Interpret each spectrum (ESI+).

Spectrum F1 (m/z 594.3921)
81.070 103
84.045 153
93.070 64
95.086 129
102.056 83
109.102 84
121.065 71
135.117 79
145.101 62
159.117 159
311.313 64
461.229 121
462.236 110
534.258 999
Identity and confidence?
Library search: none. No confident formula. By mass alone: 159.117 C12H15+, 135.117 C10H15+, 121.065 C8H9O+, 109.102 C8H13+, 102.056 C4H8NO2+, 95.086 C7H11+, 93.070 C7H9+, 84.045 C4H6NO+, 81.070 C6H9+. Commonly read as 84.045 (glutamate or glutamine fragment), though other structures fit. Elutes at 11.4 min.

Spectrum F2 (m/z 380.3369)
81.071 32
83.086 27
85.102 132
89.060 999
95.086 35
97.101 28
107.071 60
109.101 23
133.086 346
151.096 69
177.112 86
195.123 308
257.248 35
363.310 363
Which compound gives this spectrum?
Likely 3,6,9,12-Tetraoxatetracosan-1-ol, CCCCCCCCCCCCOCCOCCOCCOCCO or a close isomer (C20H42O5, [M+NH4]+). Class: Organooxygen compounds. Elutes at 11.3 min.
Chance of each structure for C20H42O5 [M+NH4]+: 3,6,9,12-Tetraoxatetracosan-1-ol, CCCCCCCCCCCCOCCOCCOCCOCCO (0.83); 2-[2-[2-[2-(3-methylundecoxy)ethoxy]ethoxy]ethoxy]ethanol, CCCCCCCCC(C)CCOCCOCCOCCOCCO (0.06); not listed (0.11)
Assigned peaks: 85.102 = C6H13+; 107.071 = C4H11O3+; 151.096 = C6H15O4+; 195.123 = C8H19O5+ (loss of C12H27N)

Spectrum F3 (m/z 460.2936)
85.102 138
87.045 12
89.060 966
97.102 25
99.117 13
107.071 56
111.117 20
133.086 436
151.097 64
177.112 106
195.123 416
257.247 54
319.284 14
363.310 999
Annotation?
Likely CCCCCCCCCCCCOCCOCCOCCOCCOS(=O)(=O)O or a close isomer (C20H42O8S, [M+NH4]+). Class: Organic sulfuric acids and derivatives. Elutes at 11.3 min.
Chance of each structure for C20H42O8S [M+NH4]+: CCCCCCCCCCCCOCCOCCOCCOCCOS(=O)(=O)O (0.75); not listed (0.25)
Assigned peaks: 85.102 = C6H13+; 89.060 = C4H9O2+; 107.071 = C4H11O3+; 151.097 = C6H15O4+; 177.112 = C8H17O4+; 195.123 = C8H19O5+; 257.247 = C16H33O2+; 363.310 = C20H43O5+ (loss of H3NO3S)

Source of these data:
Source given for the study: environmental samples
Mass spectrometer: Q Exactive
Preparation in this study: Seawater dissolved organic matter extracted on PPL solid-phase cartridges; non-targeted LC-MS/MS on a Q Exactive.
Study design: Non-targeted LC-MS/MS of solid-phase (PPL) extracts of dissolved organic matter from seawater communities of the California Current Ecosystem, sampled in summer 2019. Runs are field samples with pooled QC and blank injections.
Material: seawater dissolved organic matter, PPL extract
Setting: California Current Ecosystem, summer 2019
Extract: PPL solid-phase extraction
Title: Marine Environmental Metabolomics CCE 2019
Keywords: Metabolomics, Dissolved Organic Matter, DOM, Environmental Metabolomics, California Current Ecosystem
